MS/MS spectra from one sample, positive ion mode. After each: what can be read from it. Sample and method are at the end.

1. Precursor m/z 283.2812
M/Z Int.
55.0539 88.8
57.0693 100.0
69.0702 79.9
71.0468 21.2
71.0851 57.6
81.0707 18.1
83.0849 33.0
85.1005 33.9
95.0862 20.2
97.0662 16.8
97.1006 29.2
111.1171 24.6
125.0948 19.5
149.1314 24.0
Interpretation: Unknown. RT 17.6 min.

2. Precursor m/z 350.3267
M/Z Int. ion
57.0705 2.7
60.0793 4.0
71.0864 5.9 C5H11+
80.0484 2.8
85.1008 5.8 C6H13+
89.0597 100.0
107.0698 10.0 C4H11O3+
132.0858 3.1
133.0848 18.9
151.0958 72.7 C6H15O4+
290.2204 2.8
Interpretation: [M+NH4]+ of C19H40O4; probably 2-[2-(2-tridecoxyethoxy)ethoxy]ethanol, CCCCCCCCCCCCCOCCOCCOCCO or a near isomer. Likely class: Organooxygen compounds. RT 17.6 min.
Chance of each structure for C19H40O4 [M+NH4]+: 2-[2-(2-tridecoxyethoxy)ethoxy]ethanol, CCCCCCCCCCCCCOCCOCCOCCO: 0.72; something else: 0.28

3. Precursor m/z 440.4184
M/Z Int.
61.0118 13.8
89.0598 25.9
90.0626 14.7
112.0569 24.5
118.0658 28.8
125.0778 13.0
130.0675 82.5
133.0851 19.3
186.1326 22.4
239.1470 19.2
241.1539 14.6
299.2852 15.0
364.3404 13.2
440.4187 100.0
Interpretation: No confident match or formula. RT 17.7 min.

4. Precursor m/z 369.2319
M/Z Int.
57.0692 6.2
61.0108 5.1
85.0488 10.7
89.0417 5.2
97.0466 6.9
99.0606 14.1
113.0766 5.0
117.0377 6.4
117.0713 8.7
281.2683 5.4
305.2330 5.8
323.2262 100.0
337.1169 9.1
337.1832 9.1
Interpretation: Candidate ion formulas, none certain: C18H33N4O2S+ (67% of fragment height). Losses from the precursor: CH2O2 to 323.2262. RT 17.7 min.

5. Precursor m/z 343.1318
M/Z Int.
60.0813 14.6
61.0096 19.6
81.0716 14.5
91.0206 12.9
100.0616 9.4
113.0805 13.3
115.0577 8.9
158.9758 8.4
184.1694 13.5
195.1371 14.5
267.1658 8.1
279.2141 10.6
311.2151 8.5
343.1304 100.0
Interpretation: Not annotated. RT 17.7 min.

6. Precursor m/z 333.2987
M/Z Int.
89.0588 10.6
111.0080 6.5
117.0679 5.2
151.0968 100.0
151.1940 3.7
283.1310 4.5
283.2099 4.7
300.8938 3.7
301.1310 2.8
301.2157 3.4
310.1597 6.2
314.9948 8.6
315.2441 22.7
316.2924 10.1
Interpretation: Candidate ion formulas, none certain: C19H41O4+ (33% of fragment height). RT 17.7 min.

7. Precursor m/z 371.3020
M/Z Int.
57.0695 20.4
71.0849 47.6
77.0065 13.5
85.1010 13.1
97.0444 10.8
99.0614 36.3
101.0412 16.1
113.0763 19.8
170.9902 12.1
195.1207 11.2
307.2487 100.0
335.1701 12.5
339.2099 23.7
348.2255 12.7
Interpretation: No confident match or formula. RT 17.8 min.

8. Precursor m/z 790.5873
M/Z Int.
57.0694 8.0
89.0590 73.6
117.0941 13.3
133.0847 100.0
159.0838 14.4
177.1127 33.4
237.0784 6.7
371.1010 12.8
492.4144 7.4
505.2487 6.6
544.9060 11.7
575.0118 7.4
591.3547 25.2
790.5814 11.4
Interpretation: Unknown. RT 17.8 min.

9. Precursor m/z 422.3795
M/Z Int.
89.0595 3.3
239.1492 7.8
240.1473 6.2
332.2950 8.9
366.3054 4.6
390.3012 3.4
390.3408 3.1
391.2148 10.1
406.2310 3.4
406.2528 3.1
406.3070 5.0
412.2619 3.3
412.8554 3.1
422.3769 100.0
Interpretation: No confident match or formula. RT 17.8 min.

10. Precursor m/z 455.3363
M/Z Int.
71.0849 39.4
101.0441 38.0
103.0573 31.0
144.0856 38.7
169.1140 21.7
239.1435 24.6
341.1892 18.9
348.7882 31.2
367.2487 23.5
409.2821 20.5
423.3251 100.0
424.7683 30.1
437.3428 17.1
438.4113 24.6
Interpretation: Unknown. RT 17.8 min.

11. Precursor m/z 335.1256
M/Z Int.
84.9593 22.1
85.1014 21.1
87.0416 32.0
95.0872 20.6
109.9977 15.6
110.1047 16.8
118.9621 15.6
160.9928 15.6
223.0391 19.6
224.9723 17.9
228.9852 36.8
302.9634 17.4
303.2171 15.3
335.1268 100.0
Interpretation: No confident match or formula. RT 17.8 min.

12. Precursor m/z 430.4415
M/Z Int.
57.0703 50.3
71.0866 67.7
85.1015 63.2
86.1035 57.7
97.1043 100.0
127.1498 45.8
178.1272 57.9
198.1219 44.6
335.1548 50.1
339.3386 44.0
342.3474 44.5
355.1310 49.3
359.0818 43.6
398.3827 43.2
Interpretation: No annotation. RT 17.8 min.

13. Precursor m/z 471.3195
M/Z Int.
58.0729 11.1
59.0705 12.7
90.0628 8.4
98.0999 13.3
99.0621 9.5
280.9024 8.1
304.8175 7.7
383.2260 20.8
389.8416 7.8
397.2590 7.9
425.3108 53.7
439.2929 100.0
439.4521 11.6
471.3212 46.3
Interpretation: Candidate ion formulas, none certain: C23H43N4O6+ (42% of fragment height). Losses from the precursor: CH4O to 439.2929, CH2O2 to 425.3108. RT 17.9 min.

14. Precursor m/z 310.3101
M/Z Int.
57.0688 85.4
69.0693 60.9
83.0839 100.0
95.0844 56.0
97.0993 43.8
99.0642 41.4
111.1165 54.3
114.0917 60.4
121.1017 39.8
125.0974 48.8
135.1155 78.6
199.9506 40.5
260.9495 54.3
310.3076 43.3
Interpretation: Tentatively the lipid FA 20:1 amide (C20H39NO, [M+H]+). Some main peaks are unassigned, so the spectrum may be mixed. RT 17.9 min.

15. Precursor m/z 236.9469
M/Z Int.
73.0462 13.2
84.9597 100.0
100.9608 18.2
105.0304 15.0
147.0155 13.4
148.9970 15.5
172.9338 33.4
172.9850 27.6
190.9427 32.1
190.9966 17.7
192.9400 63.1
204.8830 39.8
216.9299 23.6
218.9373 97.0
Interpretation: Best ion formula, uncertain: C6H3Cl2N2O4+. This scan alone may not settle the call. Some main peaks are unassigned, so the spectrum may be mixed. RT 18.0 min.

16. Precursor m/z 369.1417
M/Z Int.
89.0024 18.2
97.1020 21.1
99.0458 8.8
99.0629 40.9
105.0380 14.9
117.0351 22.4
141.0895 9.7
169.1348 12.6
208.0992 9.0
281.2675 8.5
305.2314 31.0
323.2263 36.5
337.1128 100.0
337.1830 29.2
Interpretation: Losses from the precursor: CH4O to 337.1128. RT 18.0 min.

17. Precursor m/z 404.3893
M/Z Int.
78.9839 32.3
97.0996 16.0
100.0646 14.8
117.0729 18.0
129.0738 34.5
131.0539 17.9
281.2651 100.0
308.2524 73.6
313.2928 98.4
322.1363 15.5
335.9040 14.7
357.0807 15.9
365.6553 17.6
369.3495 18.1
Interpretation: Losses from the precursor: H2O + NH3 to 369.3495. RT 18.0 min.

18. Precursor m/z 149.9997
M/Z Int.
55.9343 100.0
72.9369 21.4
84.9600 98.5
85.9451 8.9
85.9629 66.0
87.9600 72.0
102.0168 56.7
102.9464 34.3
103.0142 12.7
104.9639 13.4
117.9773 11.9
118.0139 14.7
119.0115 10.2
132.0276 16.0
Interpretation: Reads as inorganic or metal-containing ion. RT 18.2 min.

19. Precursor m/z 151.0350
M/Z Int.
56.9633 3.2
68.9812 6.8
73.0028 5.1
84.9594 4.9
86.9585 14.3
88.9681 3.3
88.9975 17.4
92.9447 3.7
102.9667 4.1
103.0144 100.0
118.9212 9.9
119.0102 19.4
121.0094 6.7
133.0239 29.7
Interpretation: Candidate ion formulas, none certain: C3H7N2O5+ (48% of fragment height). The first would be C3H6N2O5 as [M+H]+. If C3H7N2O5+: peaks explained: 133.0239 C3H5N2O4+, 119.0102 C2H3N2O4+, 103.0144 C2H3N2O3+. Losses from the precursor: H2O to 133.0239. RT 18.6 min.

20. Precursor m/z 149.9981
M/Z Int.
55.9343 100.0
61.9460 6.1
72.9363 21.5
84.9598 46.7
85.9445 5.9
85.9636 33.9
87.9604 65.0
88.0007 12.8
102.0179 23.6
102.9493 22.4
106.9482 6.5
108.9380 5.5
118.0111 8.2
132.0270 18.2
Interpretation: Reads as inorganic or metal-containing ion. RT 18.8 min.

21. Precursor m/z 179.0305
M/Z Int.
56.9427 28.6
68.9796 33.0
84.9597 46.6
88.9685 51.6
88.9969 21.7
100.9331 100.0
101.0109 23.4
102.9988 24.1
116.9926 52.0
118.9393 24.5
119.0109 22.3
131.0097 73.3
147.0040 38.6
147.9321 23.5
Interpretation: Losses from the precursor: CH4O to 147.0040. RT 18.8 min.

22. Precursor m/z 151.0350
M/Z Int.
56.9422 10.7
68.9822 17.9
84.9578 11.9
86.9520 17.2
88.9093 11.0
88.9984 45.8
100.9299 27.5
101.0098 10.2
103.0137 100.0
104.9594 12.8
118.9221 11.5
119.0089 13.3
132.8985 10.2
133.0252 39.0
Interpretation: Losses from the precursor: H2O to 133.0252, CH4O to 119.0089. RT 19.1 min.

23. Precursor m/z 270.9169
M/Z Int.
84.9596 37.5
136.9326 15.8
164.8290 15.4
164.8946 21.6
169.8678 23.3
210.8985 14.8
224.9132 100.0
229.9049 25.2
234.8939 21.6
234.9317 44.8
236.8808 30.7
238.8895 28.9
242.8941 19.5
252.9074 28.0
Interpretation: Reads as inorganic or metal-containing ion. This scan alone may not settle the call. RT 19.4 min.

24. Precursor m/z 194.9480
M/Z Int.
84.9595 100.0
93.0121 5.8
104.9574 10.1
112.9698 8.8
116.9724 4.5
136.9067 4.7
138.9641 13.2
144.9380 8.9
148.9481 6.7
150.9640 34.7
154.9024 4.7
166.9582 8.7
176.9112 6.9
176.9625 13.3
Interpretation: Reads as inorganic or metal-containing ion. RT 19.5 min.

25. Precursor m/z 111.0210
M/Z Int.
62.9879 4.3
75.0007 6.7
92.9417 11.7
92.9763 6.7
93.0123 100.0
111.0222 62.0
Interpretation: CH7N2O2S+; most likely CH6N2O2S as [M+H]+. No structure assigned. RT 19.6 min.

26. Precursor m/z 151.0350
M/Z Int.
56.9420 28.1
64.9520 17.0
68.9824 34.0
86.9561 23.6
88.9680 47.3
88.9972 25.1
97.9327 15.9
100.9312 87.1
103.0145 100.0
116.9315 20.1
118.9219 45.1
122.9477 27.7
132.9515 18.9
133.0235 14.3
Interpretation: Losses from the precursor: H2O to 133.0235. RT 19.6 min.

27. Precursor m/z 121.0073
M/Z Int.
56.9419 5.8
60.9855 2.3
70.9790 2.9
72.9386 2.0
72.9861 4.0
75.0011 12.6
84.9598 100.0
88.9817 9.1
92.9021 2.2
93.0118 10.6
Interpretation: Reads as inorganic or metal-containing ion. RT 19.6 min.

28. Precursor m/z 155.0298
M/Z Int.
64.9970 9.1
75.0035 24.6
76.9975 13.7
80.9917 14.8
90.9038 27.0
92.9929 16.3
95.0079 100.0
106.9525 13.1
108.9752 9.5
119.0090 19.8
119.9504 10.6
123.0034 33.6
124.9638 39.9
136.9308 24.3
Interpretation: Losses from the precursor: CH4O to 123.0034, 2 H2O to 119.0090, C2H4O2 to 95.0079. RT 19.8 min.

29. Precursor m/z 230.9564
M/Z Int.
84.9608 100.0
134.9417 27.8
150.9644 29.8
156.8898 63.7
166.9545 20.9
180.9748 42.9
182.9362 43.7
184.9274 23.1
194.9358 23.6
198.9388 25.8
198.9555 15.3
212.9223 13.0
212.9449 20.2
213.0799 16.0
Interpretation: Reads as inorganic or metal-containing ion. RT 19.8 min.

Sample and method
Mass spectrometer: 6545 Q-TOF LC/MS
Run type: blank
Data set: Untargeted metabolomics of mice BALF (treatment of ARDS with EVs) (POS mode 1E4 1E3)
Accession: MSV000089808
